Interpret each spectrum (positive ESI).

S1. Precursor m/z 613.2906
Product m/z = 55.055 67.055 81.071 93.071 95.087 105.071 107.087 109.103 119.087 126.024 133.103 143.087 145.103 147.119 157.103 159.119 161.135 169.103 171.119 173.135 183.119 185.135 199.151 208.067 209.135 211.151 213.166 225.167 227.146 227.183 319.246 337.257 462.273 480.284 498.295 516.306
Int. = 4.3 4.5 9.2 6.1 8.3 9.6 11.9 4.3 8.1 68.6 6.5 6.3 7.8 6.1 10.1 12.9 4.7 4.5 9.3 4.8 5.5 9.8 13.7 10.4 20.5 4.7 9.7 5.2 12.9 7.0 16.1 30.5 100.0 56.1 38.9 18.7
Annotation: Fragments with one fitting formula: 95.087 C7H11+, 93.071 C7H9+, 81.071 C6H9+. RT 6.2 min.

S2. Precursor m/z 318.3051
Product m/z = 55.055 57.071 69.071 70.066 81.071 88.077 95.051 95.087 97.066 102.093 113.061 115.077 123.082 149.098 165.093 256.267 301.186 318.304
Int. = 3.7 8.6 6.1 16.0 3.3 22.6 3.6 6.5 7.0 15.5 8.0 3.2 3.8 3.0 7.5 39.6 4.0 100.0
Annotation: Fragments with one fitting formula: 115.077 C6H11O2+, 97.066 C6H9O+, 95.087 C7H11+, 95.051 C6H7O+, 88.077 C4H10NO+, 81.071 C6H9+, 70.066 C4H8N+, 69.071 C5H9+, 57.071 C4H9+, 55.055 C4H7+. RT 6.2 min.

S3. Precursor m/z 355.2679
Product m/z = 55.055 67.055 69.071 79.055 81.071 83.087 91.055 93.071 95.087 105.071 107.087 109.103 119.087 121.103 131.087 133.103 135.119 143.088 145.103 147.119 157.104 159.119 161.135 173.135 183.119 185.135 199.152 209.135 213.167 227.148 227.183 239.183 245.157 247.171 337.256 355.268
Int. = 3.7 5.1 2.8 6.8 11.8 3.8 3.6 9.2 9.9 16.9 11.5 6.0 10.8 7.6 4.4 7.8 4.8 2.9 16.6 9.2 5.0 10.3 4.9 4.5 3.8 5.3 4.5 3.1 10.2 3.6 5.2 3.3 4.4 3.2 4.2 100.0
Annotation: Losses from the precursor: H2O to 337.256. Fragments with one fitting formula: 95.087 C7H11+, 93.071 C7H9+, 91.055 C7H7+, 83.087 C6H11+, 81.071 C6H9+, 79.055 C6H7+, 69.071 C5H9+, 67.055 C5H7+, 55.055 C4H7+. RT 6.2 min.

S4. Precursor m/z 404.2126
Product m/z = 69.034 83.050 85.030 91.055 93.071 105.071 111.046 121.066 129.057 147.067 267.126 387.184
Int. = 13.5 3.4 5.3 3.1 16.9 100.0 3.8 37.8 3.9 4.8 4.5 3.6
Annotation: Best ion formula, uncertain: C23H26N5O2+. This scan alone may not settle the call. RT 6.3 min.

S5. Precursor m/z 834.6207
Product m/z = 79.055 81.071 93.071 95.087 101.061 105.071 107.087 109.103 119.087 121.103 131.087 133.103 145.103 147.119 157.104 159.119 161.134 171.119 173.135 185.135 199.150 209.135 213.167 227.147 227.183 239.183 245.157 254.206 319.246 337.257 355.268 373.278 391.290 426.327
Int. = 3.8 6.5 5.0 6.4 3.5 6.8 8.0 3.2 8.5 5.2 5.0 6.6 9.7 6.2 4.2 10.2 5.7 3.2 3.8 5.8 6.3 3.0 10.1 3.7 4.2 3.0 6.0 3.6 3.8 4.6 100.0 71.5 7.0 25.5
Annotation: Fragments with one fitting formula: 107.087 C8H11+, 95.087 C7H11+, 93.071 C7H9+, 81.071 C6H9+. RT 6.2 min.

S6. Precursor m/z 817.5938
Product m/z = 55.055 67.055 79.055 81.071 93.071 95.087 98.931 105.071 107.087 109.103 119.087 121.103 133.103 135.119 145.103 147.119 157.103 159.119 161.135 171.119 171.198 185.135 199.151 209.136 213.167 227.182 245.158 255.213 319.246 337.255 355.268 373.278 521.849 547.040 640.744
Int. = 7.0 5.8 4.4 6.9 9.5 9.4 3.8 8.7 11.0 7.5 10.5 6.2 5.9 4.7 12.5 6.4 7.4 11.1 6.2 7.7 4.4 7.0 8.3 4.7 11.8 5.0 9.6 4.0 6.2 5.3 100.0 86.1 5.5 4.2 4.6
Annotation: Fragments with one fitting formula: 95.087 C7H11+, 93.071 C7H9+, 81.071 C6H9+, 67.055 C5H7+, 55.055 C4H7+. RT 6.2 min.

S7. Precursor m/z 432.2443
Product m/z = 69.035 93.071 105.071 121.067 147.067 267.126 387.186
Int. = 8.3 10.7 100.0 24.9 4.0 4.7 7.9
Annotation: Fragments with one fitting formula: 93.071 C7H9+, 69.035 C4H5O+. RT 6.3 min.

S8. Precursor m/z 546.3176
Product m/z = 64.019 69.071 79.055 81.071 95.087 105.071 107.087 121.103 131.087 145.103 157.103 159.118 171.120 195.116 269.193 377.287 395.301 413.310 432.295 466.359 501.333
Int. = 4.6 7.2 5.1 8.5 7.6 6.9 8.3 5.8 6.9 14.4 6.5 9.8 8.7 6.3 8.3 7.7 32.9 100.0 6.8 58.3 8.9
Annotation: Losses from the precursor: SO3 to 466.359. Fragments with one fitting formula: 159.118 C12H15+, 131.087 C10H11+, 105.071 C8H9+, 81.071 C6H9+, 79.055 C6H7+, 69.071 C5H9+. RT 6.4 min.

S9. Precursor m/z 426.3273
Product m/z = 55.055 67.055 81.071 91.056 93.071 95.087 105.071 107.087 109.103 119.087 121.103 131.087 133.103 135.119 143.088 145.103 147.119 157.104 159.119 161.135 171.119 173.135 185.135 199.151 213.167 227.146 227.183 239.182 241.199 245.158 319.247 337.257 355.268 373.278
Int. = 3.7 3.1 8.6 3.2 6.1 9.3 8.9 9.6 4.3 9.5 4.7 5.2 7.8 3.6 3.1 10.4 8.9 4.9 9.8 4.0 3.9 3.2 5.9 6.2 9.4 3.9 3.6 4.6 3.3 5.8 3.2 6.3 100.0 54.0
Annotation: Fragments with one fitting formula: 95.087 C7H11+, 93.071 C7H9+, 81.071 C6H9+. RT 6.2 min.

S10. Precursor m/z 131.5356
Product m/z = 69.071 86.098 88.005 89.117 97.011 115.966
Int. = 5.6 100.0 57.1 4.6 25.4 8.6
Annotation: No confident match or formula. RT 6.3 min.

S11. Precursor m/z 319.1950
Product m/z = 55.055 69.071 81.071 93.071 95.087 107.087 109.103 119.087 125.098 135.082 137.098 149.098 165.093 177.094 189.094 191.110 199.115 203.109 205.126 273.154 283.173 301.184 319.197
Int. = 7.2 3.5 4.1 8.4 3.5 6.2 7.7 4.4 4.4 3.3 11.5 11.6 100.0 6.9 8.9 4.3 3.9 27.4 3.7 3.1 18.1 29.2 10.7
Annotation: Formula candidates: C16H31O4S+, score 0.37. Losses from the precursor: H2O to 301.184, 2 H2O to 283.173. Fragments with one fitting formula: 107.087 C8H11+, 93.071 C7H9+, 55.055 C4H7+. RT 6.2 min.

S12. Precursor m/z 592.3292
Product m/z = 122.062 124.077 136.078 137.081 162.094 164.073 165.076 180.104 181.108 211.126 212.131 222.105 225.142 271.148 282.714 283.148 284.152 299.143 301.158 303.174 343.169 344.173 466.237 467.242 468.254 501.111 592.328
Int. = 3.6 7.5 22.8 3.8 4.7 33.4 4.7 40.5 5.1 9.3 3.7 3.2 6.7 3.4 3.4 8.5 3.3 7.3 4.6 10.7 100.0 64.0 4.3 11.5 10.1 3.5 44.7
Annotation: Best ion formula, uncertain: C28H50NO12+. This spectrum alone may not be enough to confirm it. RT 6.1 min.

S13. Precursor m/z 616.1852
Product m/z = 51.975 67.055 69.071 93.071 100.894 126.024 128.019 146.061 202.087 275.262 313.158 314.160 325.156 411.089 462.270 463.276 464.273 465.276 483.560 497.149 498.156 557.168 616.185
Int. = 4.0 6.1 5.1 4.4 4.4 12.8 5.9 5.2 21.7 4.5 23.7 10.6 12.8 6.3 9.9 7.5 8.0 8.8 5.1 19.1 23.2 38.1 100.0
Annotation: Fragments with one fitting formula: 93.071 C7H9+, 69.071 C5H9+, 67.055 C5H7+. RT 6.2 min.

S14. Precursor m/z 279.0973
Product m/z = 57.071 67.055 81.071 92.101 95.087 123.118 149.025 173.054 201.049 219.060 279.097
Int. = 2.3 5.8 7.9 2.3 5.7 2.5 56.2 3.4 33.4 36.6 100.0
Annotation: Losses from the precursor: C6H6 to 201.049. Fragments with one fitting formula: 173.054 C6H9N2O4+, 95.087 C7H11+, 81.071 C6H9+, 67.055 C5H7+. RT 6.3 min.

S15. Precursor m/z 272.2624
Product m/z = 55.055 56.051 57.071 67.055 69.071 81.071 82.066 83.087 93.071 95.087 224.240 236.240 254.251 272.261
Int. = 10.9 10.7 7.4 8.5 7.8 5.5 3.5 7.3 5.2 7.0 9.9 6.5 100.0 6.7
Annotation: Losses from the precursor: H2O to 254.251. Fragments with one fitting formula: 69.071 C5H9+, 67.055 C5H7+, 57.071 C4H9+, 56.051 C3H6N+, 55.055 C4H7+. RT 6.4 min.

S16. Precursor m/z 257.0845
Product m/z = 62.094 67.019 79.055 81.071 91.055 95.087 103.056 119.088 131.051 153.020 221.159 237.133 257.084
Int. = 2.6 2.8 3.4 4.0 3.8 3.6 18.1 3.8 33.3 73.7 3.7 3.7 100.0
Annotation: Fragments with one fitting formula: 91.055 C7H7+, 81.071 C6H9+. RT 6.1 min.

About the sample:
Species: Mus musculus
MS platform: Q Exactive
Title: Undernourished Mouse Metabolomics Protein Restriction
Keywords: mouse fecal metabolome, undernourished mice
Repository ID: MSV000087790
